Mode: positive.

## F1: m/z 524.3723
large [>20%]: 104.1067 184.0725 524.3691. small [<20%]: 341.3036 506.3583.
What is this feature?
By mass alone: 104.1067 C5H14NO+. Possible markers: 104.1067 (choline). Ranked ion formulas (unconfirmed): C33H50NO4+ (76% of fragment height). Eluted at 1384 s.

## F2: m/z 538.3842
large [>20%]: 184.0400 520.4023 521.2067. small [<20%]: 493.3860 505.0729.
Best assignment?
The ion is C27H57NO7P+. A better scan would help confirm this. Some main peaks are unassigned, so the spectrum may be mixed. Eluted at 1420 s.

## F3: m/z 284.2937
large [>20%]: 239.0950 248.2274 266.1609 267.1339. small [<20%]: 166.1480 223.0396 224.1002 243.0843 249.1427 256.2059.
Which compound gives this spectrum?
Best ion formula, uncertain: C18H38NO+. Some main peaks are unassigned, so the spectrum may be mixed. Eluted at 1438 s.

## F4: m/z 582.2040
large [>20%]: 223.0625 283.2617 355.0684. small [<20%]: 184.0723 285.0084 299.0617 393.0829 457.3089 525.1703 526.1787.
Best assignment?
Likely siloxane background ion. Confidence 0.95. Eluted at 1324 s.

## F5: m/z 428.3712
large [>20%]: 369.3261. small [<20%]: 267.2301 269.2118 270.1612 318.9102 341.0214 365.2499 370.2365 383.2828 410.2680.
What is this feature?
Best ion formula, uncertain: C25H50NO4+. Eluted at 1303 s.

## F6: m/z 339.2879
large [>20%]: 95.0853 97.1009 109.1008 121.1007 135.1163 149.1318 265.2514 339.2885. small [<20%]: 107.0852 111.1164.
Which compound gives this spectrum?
Likely formula C21H40O4 ([M+H-H2O]+, ion C21H39O3+). Confidence 0.84. Eluted at 1327 s.
Assigned peaks: 339.2885 = C21H39O3+ precursor | 265.2514 = C18H33O+ loss of C3H6O2 | 149.1318 = C11H17+ loss of C10H22O3 | 135.1163 = C10H15+ | 121.1007 = C9H13+ | 111.1164 = C8H15+ | 109.1008 = C8H13+ | 107.0852 = C8H11+ | 97.1009 = C7H13+ | 95.0853 = C7H11+

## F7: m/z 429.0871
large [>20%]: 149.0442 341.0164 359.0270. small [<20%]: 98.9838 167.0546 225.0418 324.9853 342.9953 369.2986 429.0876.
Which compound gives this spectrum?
Likely siloxane background ion. Confidence 0.95. Eluted at 1439 s.

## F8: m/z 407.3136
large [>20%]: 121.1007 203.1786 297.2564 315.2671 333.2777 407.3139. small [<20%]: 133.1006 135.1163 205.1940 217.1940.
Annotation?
Likely formula C25H42O4 ([M+H]+, ion C25H43O4+). Confidence 0.98. Eluted at 1322 s.
Assigned peaks: 407.3139 = C25H43O4+ precursor | 333.2777 = C22H37O2+ loss of C3H6O2 | 315.2671 = C22H35O+ loss of C3H8O3 | 297.2564 = C22H33+ loss of C3H10O4 | 217.1940 = C16H25+ loss of C9H18O4 | 205.1940 = C15H25+ | 203.1786 = C15H23+ | 135.1163 = C10H15+ | 133.1006 = C10H13+ | 121.1007 = C9H13+

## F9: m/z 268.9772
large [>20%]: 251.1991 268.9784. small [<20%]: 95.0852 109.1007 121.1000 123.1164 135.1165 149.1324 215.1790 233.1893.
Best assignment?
Unknown. Eluted at 1333 s.

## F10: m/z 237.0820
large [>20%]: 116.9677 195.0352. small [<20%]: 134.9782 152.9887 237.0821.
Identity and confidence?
Likely calcium adduct ion: CaC8H21O3S+. Confidence 0.93. Eluted at 1411 s.

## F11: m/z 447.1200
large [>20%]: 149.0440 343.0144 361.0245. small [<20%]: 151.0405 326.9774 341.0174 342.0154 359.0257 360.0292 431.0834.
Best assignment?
By mass alone: 149.0440 C5H9O5+. Ranked ion formulas (unconfirmed): C21H23N2O7S+ (67% of fragment height). Eluted at 1440 s.

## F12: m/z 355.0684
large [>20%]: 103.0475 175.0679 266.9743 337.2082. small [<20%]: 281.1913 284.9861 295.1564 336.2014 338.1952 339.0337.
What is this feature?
Likely siloxane background ion. A better scan would help confirm this. Confidence 0.93. Eluted at 1331 s.

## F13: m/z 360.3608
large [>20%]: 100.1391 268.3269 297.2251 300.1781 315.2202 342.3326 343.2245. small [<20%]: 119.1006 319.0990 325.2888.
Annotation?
Best ion formula, uncertain: C25H46N+. Eluted at 1319 s.

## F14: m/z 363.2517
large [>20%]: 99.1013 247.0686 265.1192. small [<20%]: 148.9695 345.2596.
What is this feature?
The ion is C22H35O4+. A better scan would help confirm this. Some main peaks are unassigned, so the spectrum may be mixed. Eluted at 1370 s.

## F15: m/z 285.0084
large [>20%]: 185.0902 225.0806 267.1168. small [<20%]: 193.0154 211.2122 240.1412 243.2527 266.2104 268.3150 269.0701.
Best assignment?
Likely inorganic or metal-containing ion. A better scan would help confirm this. Confidence 0.78. Eluted at 1363 s.

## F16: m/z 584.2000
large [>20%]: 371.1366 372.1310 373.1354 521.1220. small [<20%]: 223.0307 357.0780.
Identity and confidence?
Ranked ion formulas (unconfirmed): C27H35N3NaO8S+ (85% of fragment height). Eluted at 1325 s.

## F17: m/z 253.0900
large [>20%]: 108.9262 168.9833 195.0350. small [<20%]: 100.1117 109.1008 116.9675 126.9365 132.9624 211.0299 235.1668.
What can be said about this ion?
By mass alone: 109.1008 C8H13+. Eluted at 1364 s.

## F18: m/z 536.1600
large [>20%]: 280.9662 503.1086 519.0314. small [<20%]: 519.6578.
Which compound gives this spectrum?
Likely siloxane background ion. A better scan would help confirm this. Confidence 0.93. Eluted at 1361 s.

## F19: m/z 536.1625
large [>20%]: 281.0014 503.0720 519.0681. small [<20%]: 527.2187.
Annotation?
Likely siloxane background ion. A better scan would help confirm this. Confidence 0.93. Eluted at 1296 s.

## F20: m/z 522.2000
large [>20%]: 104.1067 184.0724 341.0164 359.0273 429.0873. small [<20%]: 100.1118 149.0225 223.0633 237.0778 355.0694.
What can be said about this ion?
By mass alone: 104.1067 C5H14NO+, 100.1118 C6H14N+. Possible markers: 104.1067 (choline). Eluted at 1426 s.

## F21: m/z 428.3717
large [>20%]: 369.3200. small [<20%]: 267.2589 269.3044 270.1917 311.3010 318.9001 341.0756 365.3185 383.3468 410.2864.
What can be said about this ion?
Best ion formula, uncertain: C25H50NO4+. A better scan would help confirm this. Some main peaks are unassigned, so the spectrum may be mixed. Eluted at 1367 s.

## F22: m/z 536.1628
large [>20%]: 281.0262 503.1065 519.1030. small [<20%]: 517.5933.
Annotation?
Likely siloxane background ion. A better scan would help confirm this. Confidence 0.93. Eluted at 1432 s.

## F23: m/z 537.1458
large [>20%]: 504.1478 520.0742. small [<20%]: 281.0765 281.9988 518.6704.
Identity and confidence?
Likely siloxane background ion. A better scan would help confirm this. Confidence 0.93. Eluted at 1352 s.

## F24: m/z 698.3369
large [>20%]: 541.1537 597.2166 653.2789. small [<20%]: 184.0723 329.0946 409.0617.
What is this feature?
Precursor loses C2H7N to 653.2789. Ranked ion formulas (unconfirmed): C34H52NO14+ (78% of fragment height). Eluted at 1448 s.

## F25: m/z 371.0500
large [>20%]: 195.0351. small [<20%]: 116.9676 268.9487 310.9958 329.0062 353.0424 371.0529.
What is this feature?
Ranked ion formulas (unconfirmed): C15H16FN2O4S2+ (93% of fragment height). Eluted at 1291 s.

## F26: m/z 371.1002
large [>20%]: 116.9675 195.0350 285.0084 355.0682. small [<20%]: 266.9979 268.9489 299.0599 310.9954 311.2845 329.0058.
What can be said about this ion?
Likely siloxane background ion. Confidence 0.95. Eluted at 1351 s.

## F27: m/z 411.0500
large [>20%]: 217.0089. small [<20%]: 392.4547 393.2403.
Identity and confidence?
Ranked ion formulas (unconfirmed): C12H15N2O14+ (49% of fragment height). Eluted at 1379 s.

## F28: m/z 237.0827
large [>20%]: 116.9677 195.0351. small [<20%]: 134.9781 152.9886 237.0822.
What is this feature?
Likely calcium adduct ion: CaC8H21O3S+. Confidence 0.93. Eluted at 1344 s.

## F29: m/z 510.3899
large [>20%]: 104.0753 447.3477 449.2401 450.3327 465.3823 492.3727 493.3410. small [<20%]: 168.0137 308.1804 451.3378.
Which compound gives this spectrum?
Best ion formula, uncertain: C26H57NO6P+. Eluted at 1439 s.

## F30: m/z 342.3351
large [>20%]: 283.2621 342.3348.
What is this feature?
The ion is C21H44NO2+. A better scan would help confirm this. Confidence 0.96. Eluted at 1285 s.
Assigned peaks: 342.3348 = C21H44NO2+ precursor | 283.2621 = C18H35O2+ loss of C3H9N
Chance of each structure for C21H44NO2 [M]+: 11% hexadecanoylcholine, CCCCCCCCCCCCCCCC(=O)OCC[N+](C)(C)C | 89% other

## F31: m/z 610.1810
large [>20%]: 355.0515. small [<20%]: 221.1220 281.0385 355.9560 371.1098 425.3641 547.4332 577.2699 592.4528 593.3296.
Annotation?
Likely siloxane background ion. A better scan would help confirm this. Confidence 0.93. Eluted at 1467 s.

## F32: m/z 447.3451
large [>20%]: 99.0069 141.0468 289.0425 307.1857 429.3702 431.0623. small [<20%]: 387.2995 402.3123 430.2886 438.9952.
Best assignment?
Best ion formula, uncertain: C28H47O4+. Some main peaks are unassigned, so the spectrum may be mixed. Eluted at 1383 s.

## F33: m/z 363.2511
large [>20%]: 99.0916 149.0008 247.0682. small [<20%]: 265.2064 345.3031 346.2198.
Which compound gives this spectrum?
The ion is C22H35O4+. A better scan would help confirm this. Some main peaks are unassigned, so the spectrum may be mixed. Eluted at 1433 s.

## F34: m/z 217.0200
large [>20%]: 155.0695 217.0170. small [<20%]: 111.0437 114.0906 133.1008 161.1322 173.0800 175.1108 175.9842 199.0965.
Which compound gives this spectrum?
No annotation. Eluted at 1320 s.

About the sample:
Sample origin: Mus musculus
MS platform: LTQ Orbitrap Velos
Sample: material: lung; time: 4 days; method: lipidomics LC-MS/MS positive mode, LTQ Orbitrap Velos
Project: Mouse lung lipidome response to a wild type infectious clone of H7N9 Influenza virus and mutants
